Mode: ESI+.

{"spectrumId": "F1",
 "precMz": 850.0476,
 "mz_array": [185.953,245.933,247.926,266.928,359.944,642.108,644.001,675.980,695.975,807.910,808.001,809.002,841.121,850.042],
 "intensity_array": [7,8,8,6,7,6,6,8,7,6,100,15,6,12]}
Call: Neutral losses: C3H6 to 808.001. Eluted at 201 s.

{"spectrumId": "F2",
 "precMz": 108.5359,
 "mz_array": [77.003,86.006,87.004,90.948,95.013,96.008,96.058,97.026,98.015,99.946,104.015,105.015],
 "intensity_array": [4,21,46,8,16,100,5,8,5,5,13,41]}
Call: No confident match or formula. Eluted at 246 s.

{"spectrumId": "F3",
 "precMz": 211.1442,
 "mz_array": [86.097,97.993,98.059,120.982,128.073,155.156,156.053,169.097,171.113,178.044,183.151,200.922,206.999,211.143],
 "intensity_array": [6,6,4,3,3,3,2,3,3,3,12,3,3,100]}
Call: Tentative composition C11H19N2O2+. Eluted at 263 s.

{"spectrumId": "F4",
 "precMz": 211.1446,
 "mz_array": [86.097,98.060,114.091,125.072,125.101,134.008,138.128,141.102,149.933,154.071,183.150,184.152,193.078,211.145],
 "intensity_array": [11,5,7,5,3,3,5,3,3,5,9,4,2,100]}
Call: [M+H]+ of C11H18N2O2; a weak lead is Cyclo(proline-leucine), CC(C)CC1NC(=O)C2CCCN2C1=O or something close to it. Eluted at 204 s.

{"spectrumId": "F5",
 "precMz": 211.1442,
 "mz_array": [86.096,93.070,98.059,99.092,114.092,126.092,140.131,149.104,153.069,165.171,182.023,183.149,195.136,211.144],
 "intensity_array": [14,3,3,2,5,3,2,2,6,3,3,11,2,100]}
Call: [M+H]+ of C11H18N2O2; a weak lead is Cyclo(proline-leucine), CC(C)CC1NC(=O)C2CCCN2C1=O or something close to it. Class: Carboxylic acids and derivatives. Estimated probability 0.52. Eluted at 218 s.
Ranked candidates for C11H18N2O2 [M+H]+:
- Cyclo(proline-leucine), CC(C)CC1NC(=O)C2CCCN2C1=O: 32%
- CCCCC1NC(=O)C2CCCN2C1=O: 4%
- something else: 64%
Peak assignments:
- 86.096 = C5H12N+
- 93.070 = C7H9+
- 98.059 = C5H8NO+
- 99.092 = C5H11N2+
- 114.092 = C6H12NO+ (loss of C5H7NO)
- 126.092 = C7H12NO+ (loss of C4H7NO)
- 183.149 = C10H19N2O+ (loss of CO)
- 211.144 = C11H19N2O2+ (precursor)

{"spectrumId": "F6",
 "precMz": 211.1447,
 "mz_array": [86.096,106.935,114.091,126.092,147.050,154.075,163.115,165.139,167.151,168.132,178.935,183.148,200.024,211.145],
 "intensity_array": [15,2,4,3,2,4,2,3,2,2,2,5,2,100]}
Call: Tentative composition C11H19N2O2+. Estimated probability 0.85. Eluted at 253 s.
Ranked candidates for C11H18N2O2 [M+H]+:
- Cyclo(proline-leucine), CC(C)CC1NC(=O)C2CCCN2C1=O: 24%
- CCCCC1NC(=O)C2CCCN2C1=O: 4%
- something else: 72%
Peak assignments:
- 86.096 = C5H12N+
- 114.091 = C6H12NO+ (loss of C5H7NO)
- 126.092 = C7H12NO+ (loss of C4H7NO)
- 165.139 = C10H17N2+ (loss of CH2O2)
- 183.148 = C10H19N2O+ (loss of CO)
- 211.145 = C11H19N2O2+ (precursor)

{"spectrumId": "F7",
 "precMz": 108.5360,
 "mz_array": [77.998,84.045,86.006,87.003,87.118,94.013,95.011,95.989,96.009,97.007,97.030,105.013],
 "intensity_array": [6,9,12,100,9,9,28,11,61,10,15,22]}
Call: No annotation. Eluted at 250 s.

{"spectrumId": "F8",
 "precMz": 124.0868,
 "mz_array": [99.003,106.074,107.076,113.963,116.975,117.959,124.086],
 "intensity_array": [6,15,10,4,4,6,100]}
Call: The ion is C6H10N3+. A better scan would help confirm this. Eluted at 278 s.

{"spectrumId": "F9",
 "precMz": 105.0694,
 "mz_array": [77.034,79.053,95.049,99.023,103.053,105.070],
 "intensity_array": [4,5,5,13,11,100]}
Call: Tentative composition C8H9+. Eluted at 240 s.

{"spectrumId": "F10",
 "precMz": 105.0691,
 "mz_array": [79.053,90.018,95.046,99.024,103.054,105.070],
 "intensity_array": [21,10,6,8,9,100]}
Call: Tentative composition C8H9+. Eluted at 228 s.

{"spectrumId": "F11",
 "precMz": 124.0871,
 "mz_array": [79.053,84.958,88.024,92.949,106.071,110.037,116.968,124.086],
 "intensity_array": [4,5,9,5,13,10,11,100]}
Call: The ion is C6H10N3+. A better scan would help confirm this. Eluted at 279 s.

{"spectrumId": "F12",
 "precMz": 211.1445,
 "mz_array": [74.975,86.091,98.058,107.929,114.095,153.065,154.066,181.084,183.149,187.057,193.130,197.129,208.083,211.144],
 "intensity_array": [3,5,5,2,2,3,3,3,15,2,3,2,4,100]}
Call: Tentative composition C11H19N2O2+. Eluted at 230 s.

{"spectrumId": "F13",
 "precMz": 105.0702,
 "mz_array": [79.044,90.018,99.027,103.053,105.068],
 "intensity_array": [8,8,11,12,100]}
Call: Tentative composition C8H9+. Eluted at 241 s.

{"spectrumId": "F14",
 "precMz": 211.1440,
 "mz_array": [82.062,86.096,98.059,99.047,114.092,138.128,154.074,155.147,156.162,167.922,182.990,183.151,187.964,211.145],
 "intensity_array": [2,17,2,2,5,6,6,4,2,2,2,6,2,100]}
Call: [M+H]+ of C11H18N2O2; a weak lead is Cyclo(proline-leucine), CC(C)CC1NC(=O)C2CCCN2C1=O or something close to it. Class: Carboxylic acids and derivatives. Estimated probability 0.56. Eluted at 222 s.
Ranked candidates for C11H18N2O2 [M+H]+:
- Cyclo(proline-leucine), CC(C)CC1NC(=O)C2CCCN2C1=O: 56%
- CCCCC1NC(=O)C2CCCN2C1=O: 4%
- something else: 40%
Peak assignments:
- 86.096 = C5H12N+
- 98.059 = C5H8NO+
- 114.092 = C6H12NO+ (loss of C5H7NO)
- 138.128 = C9H16N+ (loss of C2H3NO2)
- 183.151 = C10H19N2O+ (loss of CO)
- 211.145 = C11H19N2O2+ (precursor)

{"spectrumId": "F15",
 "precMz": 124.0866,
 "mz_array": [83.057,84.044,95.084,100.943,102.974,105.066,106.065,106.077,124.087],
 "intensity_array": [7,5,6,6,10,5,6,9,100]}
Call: Tentative composition C6H10N3+. A better scan would help confirm this. Eluted at 277 s.

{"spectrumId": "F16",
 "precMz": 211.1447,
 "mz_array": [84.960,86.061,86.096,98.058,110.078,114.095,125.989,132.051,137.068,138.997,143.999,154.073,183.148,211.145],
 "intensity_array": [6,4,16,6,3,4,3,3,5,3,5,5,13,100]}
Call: [M+H]+ of C11H18N2O2; a weak lead is Cyclo(proline-leucine), CC(C)CC1NC(=O)C2CCCN2C1=O or something close to it. Eluted at 215 s.

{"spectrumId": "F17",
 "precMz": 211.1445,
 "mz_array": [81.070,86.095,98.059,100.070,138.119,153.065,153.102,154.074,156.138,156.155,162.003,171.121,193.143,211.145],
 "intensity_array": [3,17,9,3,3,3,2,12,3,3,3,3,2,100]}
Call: Tentative composition C11H19N2O2+. Estimated probability 0.66. Eluted at 250 s.
Peak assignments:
- 81.070 = C6H9+
- 86.095 = C5H12N+
- 98.059 = C5H8NO+
- 153.065 = C7H9N2O2+ (loss of C4H10)
- 153.102 = C8H13N2O+ (loss of C3H6O)
- 156.138 = C9H18NO+ (loss of C2HNO)
- 211.145 = C11H19N2O2+ (precursor)

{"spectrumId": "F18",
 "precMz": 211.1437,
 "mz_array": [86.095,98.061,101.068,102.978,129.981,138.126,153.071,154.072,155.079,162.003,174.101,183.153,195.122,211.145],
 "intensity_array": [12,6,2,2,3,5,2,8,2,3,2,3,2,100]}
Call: [M+H]+ of C11H18N2O2; a weak lead is Cyclo(proline-leucine), CC(C)CC1NC(=O)C2CCCN2C1=O or something close to it. Class: Carboxylic acids and derivatives. Estimated probability 0.56. Eluted at 254 s.
Ranked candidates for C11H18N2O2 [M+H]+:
- Cyclo(proline-leucine), CC(C)CC1NC(=O)C2CCCN2C1=O: 56%
- CCCCC1NC(=O)C2CCCN2C1=O: 5%
- something else: 39%
Peak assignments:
- 86.095 = C5H12N+
- 98.061 = C5H8NO+
- 138.126 = C9H16N+ (loss of C2H3NO2)
- 211.145 = C11H19N2O2+ (precursor)

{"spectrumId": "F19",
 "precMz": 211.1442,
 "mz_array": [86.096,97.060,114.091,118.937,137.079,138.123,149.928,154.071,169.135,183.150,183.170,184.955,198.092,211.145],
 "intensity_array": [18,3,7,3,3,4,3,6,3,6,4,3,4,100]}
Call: [M+H]+ of C11H18N2O2; a weak lead is Cyclo(proline-leucine), CC(C)CC1NC(=O)C2CCCN2C1=O or something close to it. Eluted at 241 s.

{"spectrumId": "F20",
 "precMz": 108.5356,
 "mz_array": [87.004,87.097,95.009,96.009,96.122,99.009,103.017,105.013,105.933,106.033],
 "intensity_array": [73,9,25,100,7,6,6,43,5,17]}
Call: No confident match or formula. Eluted at 256 s.

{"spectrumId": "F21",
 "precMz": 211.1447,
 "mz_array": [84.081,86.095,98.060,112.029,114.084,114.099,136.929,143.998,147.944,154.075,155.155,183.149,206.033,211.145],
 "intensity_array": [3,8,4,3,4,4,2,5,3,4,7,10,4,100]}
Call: Tentative composition C11H19N2O2+. Eluted at 276 s.

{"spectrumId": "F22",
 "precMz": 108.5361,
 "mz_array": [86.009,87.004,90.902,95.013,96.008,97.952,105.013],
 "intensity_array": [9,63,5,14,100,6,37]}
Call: No annotation. Eluted at 208 s.

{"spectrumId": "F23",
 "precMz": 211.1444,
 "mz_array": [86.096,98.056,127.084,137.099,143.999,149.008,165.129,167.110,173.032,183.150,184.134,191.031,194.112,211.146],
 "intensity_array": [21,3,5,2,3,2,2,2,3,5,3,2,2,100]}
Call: C11H19N2O2+; most likely C11H18N2O2 as [M+H]+. No structure assigned. Estimated probability 0.71. Eluted at 252 s.
Ranked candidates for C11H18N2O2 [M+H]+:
- Cyclo(proline-leucine), CC(C)CC1NC(=O)C2CCCN2C1=O: 7%
- CCCCC1NC(=O)C2CCCN2C1=O: 5%
- something else: 88%
Peak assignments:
- 86.096 = C5H12N+
- 183.150 = C10H19N2O+ (loss of CO)
- 184.134 = C10H18NO2+ (loss of HCN)
- 211.146 = C11H19N2O2+ (precursor)

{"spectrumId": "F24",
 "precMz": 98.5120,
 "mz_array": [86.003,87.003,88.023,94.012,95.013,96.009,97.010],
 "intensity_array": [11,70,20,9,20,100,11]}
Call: Not annotated. Eluted at 222 s.

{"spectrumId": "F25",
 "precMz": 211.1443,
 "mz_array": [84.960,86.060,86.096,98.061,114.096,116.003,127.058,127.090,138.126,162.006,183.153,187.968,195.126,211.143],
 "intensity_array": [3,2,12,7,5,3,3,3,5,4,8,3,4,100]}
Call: [M+H]+ of C11H18N2O2; a weak lead is Cyclo(proline-leucine), CC(C)CC1NC(=O)C2CCCN2C1=O or something close to it. Eluted at 210 s.

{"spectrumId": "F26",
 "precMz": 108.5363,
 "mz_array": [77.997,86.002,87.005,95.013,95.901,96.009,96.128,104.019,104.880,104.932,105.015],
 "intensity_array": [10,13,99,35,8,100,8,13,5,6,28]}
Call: No annotation. Eluted at 231 s.

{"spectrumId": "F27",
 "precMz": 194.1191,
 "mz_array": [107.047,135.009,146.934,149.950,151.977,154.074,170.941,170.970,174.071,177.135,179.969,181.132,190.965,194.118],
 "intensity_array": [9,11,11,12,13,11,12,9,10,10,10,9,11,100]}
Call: Tentative composition C11H16NO2+. A better scan would help confirm this. Eluted at 221 s.

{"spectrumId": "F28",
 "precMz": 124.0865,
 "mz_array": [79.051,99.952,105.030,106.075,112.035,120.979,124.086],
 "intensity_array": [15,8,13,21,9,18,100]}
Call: The ion is C6H10N3+. A better scan would help confirm this. Eluted at 246 s.

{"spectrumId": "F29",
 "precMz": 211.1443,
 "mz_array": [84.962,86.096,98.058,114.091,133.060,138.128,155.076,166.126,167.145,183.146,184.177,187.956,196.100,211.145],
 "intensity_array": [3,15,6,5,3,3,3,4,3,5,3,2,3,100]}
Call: [M+H]+ of C11H18N2O2; a weak lead is Cyclo(proline-leucine), CC(C)CC1NC(=O)C2CCCN2C1=O or something close to it. Eluted at 256 s.

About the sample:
MS platform: maXis 4G
Run details: run type: blank
Project: AMG Bloom Attack
